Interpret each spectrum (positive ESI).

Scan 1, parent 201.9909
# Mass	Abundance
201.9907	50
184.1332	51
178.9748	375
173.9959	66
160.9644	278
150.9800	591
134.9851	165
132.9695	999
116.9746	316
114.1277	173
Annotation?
Reads as inorganic or metal-containing ion. It comes off at 8.8 min.

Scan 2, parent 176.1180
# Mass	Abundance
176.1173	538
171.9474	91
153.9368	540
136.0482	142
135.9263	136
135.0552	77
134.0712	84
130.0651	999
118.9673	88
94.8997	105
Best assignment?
Tentative composition C10H14N3+. It comes off at 8.8 min.
Ranked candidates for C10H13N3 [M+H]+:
  N'-(1H-indol-3-ylmethyl)methanediamine, NCNCc1c[nH]c2ccccc12: 0.32
  1-(1H-indol-3-ylmethyl)-1-methylhydrazine, CN(N)Cc1c[nH]c2ccccc12: 0.08
  1-(1H-indol-3-ylmethyl)-2-methylhydrazine, CNNCc1c[nH]c2ccccc12: 0.04
  none of these: 0.56
Fragment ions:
  176.1173 precursor
  134.0712 C7H8N3+
  130.0651 C9H8N+

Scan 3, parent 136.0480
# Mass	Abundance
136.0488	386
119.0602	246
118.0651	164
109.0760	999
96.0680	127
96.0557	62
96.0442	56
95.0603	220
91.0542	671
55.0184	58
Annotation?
Fragments with one fitting formula: 55.0184 C3H3O+. Formula: undetermined. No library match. It comes off at 8.8 min.

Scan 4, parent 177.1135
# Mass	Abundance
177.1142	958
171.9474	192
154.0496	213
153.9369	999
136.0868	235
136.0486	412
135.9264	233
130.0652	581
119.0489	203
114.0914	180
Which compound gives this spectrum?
Tentative composition C9H13N4+. This spectrum alone may not be enough to confirm it. It comes off at 8.8 min.

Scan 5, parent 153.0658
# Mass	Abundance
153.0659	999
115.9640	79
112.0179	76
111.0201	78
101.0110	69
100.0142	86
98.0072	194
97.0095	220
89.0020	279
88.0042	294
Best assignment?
Tentative composition C7H9N2O2+. It comes off at 8.8 min.

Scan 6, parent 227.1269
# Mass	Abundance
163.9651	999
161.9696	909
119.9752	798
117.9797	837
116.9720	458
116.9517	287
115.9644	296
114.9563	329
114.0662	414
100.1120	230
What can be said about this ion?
Tentative composition C12H19O4+. This spectrum alone may not be enough to confirm it. Much of the strong signal is not assigned to this ion. It comes off at 8.8 min.

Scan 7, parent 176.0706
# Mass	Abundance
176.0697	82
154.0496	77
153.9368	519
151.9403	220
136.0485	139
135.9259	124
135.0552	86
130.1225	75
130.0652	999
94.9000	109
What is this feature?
Tentatively Indole-3-acetic acid, O=C(O)Cc1c[nH]c2ccccc12 (C10H9NO2, [M+H]+). It comes off at 8.8 min.

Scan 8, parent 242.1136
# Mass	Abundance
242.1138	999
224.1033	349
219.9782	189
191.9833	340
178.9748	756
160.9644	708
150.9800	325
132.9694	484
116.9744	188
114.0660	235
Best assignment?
Reads as inorganic or metal-containing ion. It comes off at 8.8 min.

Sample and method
Organism: Homo sapiens
Acquired on: Q Exactive
Material: urine
Method: C18 RP-UHPLC, positive mode, Q Exactive
Clinical group: no diabetes, overweight
Dataset: IIN - Seed Urine Data
Keywords: Urine, Diabetes, Human
Repository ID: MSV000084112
